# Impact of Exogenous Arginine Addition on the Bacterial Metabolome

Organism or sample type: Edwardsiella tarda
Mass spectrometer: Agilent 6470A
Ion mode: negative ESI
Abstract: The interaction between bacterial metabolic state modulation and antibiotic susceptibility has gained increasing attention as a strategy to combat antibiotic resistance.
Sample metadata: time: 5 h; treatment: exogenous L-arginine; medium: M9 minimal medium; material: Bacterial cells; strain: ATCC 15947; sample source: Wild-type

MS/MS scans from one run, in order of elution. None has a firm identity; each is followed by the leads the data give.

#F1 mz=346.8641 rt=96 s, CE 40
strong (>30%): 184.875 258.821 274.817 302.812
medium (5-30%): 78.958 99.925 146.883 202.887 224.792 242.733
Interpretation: Likely inorganic or metal-containing ion. The spectrum may be mixed.

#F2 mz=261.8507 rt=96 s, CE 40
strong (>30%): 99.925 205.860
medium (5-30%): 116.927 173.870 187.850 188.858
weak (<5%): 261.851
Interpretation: Likely inorganic or metal-containing ion.

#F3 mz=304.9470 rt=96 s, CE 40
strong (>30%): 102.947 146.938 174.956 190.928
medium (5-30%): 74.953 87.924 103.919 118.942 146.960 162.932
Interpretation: Likely inorganic or metal-containing ion.

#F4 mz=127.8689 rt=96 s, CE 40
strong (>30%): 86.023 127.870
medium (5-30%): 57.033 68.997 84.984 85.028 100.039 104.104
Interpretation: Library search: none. No formula scored well. The spectrum may be mixed.

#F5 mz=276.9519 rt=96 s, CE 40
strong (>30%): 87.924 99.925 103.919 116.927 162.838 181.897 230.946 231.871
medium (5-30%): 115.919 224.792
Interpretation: Likely inorganic or metal-containing ion. The spectrum may be mixed.

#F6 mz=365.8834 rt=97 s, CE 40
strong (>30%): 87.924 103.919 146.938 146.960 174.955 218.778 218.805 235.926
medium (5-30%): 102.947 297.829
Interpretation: Likely inorganic or metal-containing ion.

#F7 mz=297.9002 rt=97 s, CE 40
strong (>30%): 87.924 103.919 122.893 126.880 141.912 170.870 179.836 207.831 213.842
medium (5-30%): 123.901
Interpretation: Likely inorganic or metal-containing ion. The spectrum may be mixed.

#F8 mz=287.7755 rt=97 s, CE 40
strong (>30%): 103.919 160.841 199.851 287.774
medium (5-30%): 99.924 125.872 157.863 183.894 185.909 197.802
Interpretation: Likely inorganic or metal-containing ion. The spectrum may be mixed.

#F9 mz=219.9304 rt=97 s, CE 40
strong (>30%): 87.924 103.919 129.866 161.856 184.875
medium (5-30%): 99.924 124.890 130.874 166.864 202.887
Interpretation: Likely inorganic or metal-containing ion.

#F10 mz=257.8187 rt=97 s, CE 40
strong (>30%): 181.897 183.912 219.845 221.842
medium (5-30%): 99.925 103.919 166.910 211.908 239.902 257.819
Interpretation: Likely inorganic or metal-containing ion. The spectrum may be mixed.

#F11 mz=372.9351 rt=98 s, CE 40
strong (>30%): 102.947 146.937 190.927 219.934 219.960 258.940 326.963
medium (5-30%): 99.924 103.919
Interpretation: Likely inorganic or metal-containing ion.

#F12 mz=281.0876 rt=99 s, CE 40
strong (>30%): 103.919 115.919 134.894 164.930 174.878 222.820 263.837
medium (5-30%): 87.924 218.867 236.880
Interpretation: Tentative composition C10H17O9-. This ion alone may not settle the call. Some main peaks are unassigned, so the spectrum may be mixed. The spectrum may be mixed.

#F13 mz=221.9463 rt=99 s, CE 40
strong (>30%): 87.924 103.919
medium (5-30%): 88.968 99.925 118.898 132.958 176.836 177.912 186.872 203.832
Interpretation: Likely inorganic or metal-containing ion.

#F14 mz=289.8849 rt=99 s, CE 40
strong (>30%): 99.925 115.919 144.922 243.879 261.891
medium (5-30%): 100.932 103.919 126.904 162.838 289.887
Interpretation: Likely inorganic or metal-containing ion.

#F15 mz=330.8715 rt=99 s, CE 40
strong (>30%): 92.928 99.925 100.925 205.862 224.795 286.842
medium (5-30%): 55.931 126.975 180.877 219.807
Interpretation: Likely inorganic or metal-containing ion. The spectrum may be mixed.

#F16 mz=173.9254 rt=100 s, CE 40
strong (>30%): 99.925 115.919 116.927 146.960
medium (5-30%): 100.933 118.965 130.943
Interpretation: Likely inorganic or metal-containing ion.

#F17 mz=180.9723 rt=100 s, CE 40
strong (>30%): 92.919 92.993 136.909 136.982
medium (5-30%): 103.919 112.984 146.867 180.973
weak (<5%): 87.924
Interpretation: Likely inorganic or metal-containing ion.

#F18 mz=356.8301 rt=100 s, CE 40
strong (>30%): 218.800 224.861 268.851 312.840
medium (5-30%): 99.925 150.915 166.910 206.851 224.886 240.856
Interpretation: Likely inorganic or metal-containing ion.

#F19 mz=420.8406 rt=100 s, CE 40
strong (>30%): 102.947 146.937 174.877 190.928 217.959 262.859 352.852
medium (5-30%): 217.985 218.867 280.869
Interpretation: Likely inorganic or metal-containing ion.

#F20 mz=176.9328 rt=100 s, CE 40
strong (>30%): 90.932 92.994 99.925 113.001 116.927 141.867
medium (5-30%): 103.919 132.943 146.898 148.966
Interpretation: Likely inorganic or metal-containing ion. The spectrum may be mixed.

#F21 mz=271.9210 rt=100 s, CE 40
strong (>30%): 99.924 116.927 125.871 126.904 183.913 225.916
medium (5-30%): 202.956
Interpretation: Likely inorganic or metal-containing ion.

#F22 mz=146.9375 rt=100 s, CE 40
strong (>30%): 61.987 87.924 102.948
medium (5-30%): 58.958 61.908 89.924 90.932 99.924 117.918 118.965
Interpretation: Likely inorganic or metal-containing ion.

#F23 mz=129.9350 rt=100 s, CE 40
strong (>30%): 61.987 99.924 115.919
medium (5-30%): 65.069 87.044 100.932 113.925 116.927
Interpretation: Likely inorganic or metal-containing ion. The spectrum may be mixed.

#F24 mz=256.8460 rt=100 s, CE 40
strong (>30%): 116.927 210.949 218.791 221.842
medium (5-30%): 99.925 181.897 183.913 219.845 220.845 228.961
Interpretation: Likely inorganic or metal-containing ion. The spectrum may be mixed.

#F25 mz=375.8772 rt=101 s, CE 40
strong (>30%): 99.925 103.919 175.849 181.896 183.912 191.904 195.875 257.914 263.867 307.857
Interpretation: Likely inorganic or metal-containing ion. The spectrum may be mixed.

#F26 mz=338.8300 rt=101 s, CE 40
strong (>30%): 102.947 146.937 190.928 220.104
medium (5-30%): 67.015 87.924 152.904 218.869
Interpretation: Likely inorganic or metal-containing ion. The spectrum may be mixed.

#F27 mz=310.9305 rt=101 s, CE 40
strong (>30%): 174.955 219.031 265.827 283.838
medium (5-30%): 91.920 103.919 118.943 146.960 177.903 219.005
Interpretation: Likely inorganic or metal-containing ion. The spectrum may be mixed.

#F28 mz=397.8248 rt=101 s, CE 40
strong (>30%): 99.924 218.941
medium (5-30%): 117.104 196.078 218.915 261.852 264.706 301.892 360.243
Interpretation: Likely inorganic or metal-containing ion.

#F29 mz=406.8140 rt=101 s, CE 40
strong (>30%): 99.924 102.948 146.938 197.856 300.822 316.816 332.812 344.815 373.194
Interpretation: Likely inorganic or metal-containing ion. The spectrum may be mixed.

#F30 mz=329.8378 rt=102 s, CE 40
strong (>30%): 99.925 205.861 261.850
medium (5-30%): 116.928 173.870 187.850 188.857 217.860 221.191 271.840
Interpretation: Likely inorganic or metal-containing ion.

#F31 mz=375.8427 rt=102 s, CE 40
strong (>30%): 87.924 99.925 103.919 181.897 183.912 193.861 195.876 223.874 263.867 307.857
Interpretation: Likely inorganic or metal-containing ion.

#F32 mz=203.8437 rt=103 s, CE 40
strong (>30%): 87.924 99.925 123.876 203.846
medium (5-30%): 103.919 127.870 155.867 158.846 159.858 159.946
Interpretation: Likely inorganic or metal-containing ion. The spectrum may be mixed.

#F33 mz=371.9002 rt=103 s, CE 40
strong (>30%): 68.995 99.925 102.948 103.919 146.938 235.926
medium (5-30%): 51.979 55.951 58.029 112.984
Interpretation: Likely inorganic or metal-containing ion.

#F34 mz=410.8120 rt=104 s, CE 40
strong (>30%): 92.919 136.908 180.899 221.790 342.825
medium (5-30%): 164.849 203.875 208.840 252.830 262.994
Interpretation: Likely inorganic or metal-containing ion.
